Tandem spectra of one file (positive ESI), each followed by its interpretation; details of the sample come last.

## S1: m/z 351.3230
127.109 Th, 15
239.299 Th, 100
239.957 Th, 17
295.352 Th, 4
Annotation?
Best ion formula, uncertain: C19H39N6+. A better scan would help confirm this. Some main peaks are unassigned, so the spectrum may be mixed. tR 23.1 min.

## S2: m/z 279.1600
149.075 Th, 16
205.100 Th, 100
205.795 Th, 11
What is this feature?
Ion formula C16H23O4+; adduct and structure open. A better scan would help confirm this. tR 23.1 min.

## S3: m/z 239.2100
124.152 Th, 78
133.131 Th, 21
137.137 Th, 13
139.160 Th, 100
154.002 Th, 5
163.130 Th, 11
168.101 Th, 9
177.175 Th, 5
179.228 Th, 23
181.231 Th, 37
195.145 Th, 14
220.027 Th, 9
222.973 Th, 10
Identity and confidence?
Ion formula C14H27N2O+; adduct and structure open. A better scan would help confirm this. Some main peaks are unassigned, so the spectrum may be mixed. tR 23.2 min.

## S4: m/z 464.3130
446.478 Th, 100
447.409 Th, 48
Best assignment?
Ion formula C23H47NO6P+; adduct and structure open. A better scan would help confirm this. Some main peaks are unassigned, so the spectrum may be mixed. tR 23.2 min.

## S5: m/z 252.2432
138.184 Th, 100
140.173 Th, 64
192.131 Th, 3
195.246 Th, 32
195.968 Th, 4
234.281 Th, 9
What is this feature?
Ion formula C15H30N3+; adduct and structure open. A better scan would help confirm this. Some main peaks are unassigned, so the spectrum may be mixed. tR 23.2 min.

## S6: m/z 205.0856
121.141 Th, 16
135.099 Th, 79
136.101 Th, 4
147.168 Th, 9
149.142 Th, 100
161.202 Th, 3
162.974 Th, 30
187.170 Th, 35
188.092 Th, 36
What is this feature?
Ion formula C12H13O3+; adduct and structure open. A better scan would help confirm this. Some main peaks are unassigned, so the spectrum may be mixed. tR 23.2 min.

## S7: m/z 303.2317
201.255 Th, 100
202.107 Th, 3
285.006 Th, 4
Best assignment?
Ion formula C20H31O2+; adduct and structure open. A better scan would help confirm this. Some main peaks are unassigned, so the spectrum may be mixed. tR 23.3 min.

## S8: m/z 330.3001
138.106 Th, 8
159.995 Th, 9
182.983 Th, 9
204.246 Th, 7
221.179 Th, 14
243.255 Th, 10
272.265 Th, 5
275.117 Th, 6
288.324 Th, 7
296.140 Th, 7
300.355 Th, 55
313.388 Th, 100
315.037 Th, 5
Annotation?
Best ion formula, uncertain: C19H40NO3+. Some main peaks are unassigned, so the spectrum may be mixed. tR 23.3 min.

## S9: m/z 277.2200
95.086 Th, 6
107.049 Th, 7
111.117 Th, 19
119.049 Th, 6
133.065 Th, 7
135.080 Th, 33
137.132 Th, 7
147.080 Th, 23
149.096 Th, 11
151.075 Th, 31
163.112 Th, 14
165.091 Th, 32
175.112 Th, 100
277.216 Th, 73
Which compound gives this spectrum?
Formula: undetermined. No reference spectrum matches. tR 23.3 min.

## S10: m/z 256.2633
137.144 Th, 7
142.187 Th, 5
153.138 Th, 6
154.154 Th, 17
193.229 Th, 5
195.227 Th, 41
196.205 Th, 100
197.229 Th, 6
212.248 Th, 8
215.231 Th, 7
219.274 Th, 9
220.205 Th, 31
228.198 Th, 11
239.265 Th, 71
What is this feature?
Best ion formula, uncertain: C16H34NO+. A better scan would help confirm this. Some main peaks are unassigned, so the spectrum may be mixed. tR 23.3 min.

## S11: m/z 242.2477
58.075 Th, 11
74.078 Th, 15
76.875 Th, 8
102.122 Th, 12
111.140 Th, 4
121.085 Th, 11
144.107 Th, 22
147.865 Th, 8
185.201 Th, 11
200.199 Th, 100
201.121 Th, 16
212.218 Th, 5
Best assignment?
Best ion formula, uncertain: C15H32NO+. A better scan would help confirm this. tR 23.4 min.

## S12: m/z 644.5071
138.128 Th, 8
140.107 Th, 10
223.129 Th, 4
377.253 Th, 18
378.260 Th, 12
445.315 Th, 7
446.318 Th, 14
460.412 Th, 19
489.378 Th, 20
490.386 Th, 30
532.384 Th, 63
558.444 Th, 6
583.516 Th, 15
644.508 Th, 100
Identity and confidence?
Candidate ion formulas, none certain: C36H70NO8+ 0.82. Top candidate: [M+H]+ of C36H69NO8. Assuming C36H70NO8+: fragment formulas: 532.384 C28H54NO8+, 489.378 C27H53O7+, 445.315 C24H45O7+, 377.253 C19H37O7+, 140.107 C8H14NO+, 138.128 C9H16N+. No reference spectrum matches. tR 23.4 min.

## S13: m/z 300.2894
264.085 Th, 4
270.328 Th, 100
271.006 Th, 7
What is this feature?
Ion formula C18H38NO2+; adduct and structure open. Some main peaks are unassigned, so the spectrum may be mixed. tR 23.5 min.

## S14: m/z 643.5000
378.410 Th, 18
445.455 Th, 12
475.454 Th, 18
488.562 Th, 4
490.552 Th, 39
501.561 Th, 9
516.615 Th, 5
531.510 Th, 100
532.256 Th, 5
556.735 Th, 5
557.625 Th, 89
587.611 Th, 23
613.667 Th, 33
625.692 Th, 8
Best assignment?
Reads as inorganic or metal-containing ion. tR 23.5 min.

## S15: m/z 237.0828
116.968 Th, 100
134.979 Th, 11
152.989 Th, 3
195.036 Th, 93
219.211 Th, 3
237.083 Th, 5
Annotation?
Probably not a sample metabolite as such: calcium adduct ion, CaC8H21O3S+. tR 23.8 min.

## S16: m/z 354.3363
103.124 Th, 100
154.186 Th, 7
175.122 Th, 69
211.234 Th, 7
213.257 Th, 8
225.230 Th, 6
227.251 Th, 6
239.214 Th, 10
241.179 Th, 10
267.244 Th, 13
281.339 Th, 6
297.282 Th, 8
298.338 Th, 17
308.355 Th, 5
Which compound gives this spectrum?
Ion formula C22H44NO2+; adduct and structure open. A better scan would help confirm this. Some main peaks are unassigned, so the spectrum may be mixed. tR 23.8 min.

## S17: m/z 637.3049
337.024 Th, 6
393.087 Th, 15 C15H23O8P2+
469.117 Th, 4 C21H27O8P2+ loss of C12H24
525.180 Th, 40 C25H35O8P2+ loss of C8H16
581.242 Th, 100 C29H43O8P2+ loss of C4H8
637.305 Th, 14 precursor
Annotation?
Best ion formula, uncertain: C33H51O8P2+. Another ion of the same compound would help confirm this. tR 23.8 min.

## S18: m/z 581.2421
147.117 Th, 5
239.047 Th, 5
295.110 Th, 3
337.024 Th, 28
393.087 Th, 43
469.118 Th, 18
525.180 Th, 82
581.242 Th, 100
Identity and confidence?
Losses from the precursor: C4H8 to 525.180. Fragments with one fitting formula: 147.117 C11H15+. Formula: undetermined. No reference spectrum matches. tR 23.9 min.

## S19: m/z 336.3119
112.062 Th, 72
224.187 Th, 57 C11H22N5+ loss of C8H16
336.312 Th, 100 precursor
Which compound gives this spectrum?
[M+H]+ of C19H37N5; best candidate, uncertain: CC(C)(C)CC(C)(C)Nc1ncnc(NC(C)(C)CC(C)(C)C)n1. tR 24.0 min.
Chance of each structure for C19H37N5 [M+H]+: CC(C)(C)CC(C)(C)Nc1ncnc(NC(C)(C)CC(C)(C)C)n1, p=0.51; 2-N,4-N-bis(2-ethylhexyl)-1,3,5-triazine-2,4-diamine, CCCCC(CC)CNc1ncnc(NCC(CC)CCCC)n1, p=0.06; CCC(C)(C)C(C)(C)Nc1ncnc(NC(C)(C)C(C)(C)CC)n1, p=0.03; none of these, p=0.40

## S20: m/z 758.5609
133.086 Th, 11 C6H13O3+
184.073 Th, 13 C9H12O4+•
283.263 Th, 100 C18H35O2+
Identity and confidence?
Likely CCCCCCCCCCCCCCCC(=O)OCCOCCOCCOCCOCCOCCOCCOCCOCCOCCOCCO or a close isomer (C38H76O13, [M+NH4]+). tR 24.0 min.
Chance of each structure for C38H76O13 [M+NH4]+: CCCCCCCCCCCCCCCC(=O)OCCOCCOCCOCCOCCOCCOCCOCCOCCOCCOCCO, p=0.74; none of these, p=0.26

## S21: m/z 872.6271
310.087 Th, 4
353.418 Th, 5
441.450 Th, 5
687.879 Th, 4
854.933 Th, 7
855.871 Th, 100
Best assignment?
Ion formula C44H90NO15+; adduct and structure open. A better scan would help confirm this. Some main peaks are unassigned, so the spectrum may be mixed. tR 24.1 min.

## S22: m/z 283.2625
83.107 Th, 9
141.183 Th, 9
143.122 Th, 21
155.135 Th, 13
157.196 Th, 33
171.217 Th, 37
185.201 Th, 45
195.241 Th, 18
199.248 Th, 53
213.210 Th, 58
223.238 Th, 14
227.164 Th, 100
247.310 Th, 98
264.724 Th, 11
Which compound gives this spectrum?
Best ion formula, uncertain: C18H35O2+. Some main peaks are unassigned, so the spectrum may be mixed. tR 24.1 min.

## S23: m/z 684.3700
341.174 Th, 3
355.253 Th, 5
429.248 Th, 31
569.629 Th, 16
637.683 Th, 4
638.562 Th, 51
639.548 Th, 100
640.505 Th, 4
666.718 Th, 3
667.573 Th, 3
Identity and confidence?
Reads as siloxane background ion. A better scan would help confirm this. tR 24.1 min.

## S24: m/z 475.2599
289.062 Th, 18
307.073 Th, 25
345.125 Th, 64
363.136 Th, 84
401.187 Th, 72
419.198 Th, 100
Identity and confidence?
Losses from the precursor: C4H8 to 419.198. Candidate ion formulas, none certain: C27H40O5P+ 0.47. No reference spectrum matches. tR 24.1 min.

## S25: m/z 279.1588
149.023 Th, 100 C8H5O3+ loss of C8H18O
What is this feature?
Tentatively Dibutyl phthalate, CCCCOC(=O)c1ccccc1C(=O)OCCCC or a related isomer (C16H22O4, [M+H]+). Likely class: Benzene and substituted derivatives. tR 24.2 min.
Chance of each structure for C16H22O4 [M+H]+: Dibutyl phthalate, CCCCOC(=O)c1ccccc1C(=O)OCCCC, p=0.52; Diisobutyl phthalate, CC(C)COC(=O)c1ccccc1C(=O)OCC(C)C, p=0.07; MEHP, CCCCC(CC)COC(=O)c1ccccc1C(=O)O, p=0.05; none of these, p=0.36

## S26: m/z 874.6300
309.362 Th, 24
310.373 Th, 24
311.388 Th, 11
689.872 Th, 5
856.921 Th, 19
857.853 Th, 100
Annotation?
Best ion formula, uncertain: C51H89NO8P+. Some main peaks are unassigned, so the spectrum may be mixed. tR 24.2 min.

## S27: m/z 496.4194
97.101 Th, 6 C7H13+
104.107 Th, 9
111.117 Th, 4 C8H15+
117.091 Th, 5 C6H13O2+
133.086 Th, 100
177.112 Th, 26
184.073 Th, 9
195.122 Th, 6 C8H19O5+
239.148 Th, 5 C10H23O6+
283.175 Th, 12 C12H27O7+
Identity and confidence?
Tentatively 3,6,9,12,15,18-Hexaoxadotriacontan-1-ol, CCCCCCCCCCCCCCOCCOCCOCCOCCOCCOCCO or a related isomer (C26H54O7, [M+NH4]+). tR 24.3 min.
Chance of each structure for C26H54O7 [M+NH4]+: 3,6,9,12,15,18-Hexaoxadotriacontan-1-ol, CCCCCCCCCCCCCCOCCOCCOCCOCCOCCOCCO, p=0.41; CCCCCCCCCCCCC(C)OCCOCCOCCOCCOCCOCCO (in silico), p=0.07; none of these, p=0.52

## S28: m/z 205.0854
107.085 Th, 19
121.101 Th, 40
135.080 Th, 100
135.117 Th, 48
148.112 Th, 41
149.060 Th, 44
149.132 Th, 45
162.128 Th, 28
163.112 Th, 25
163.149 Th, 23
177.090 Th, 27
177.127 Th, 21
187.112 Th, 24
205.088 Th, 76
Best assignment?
Ion formula C12H13O3+; adduct and structure open. tR 24.3 min.

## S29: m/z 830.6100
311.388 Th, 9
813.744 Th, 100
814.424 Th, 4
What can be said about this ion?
Best ion formula, uncertain: C42H86NO14+. What was isolated is the M+2 isotope of that ion. tR 24.4 min.

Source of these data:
Source: Homo sapiens
Mass spectrometer: LTQ Orbitrap Velos
Preparation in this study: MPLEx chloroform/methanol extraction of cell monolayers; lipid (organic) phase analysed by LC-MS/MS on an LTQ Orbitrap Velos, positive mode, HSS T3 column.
Sample: material: primary human airway epithelial cells; method: lipidomics LC-MS/MS positive mode, HSS T3 column, LTQ Orbitrap Velos; time: 0 h; treatment: mock infection
Data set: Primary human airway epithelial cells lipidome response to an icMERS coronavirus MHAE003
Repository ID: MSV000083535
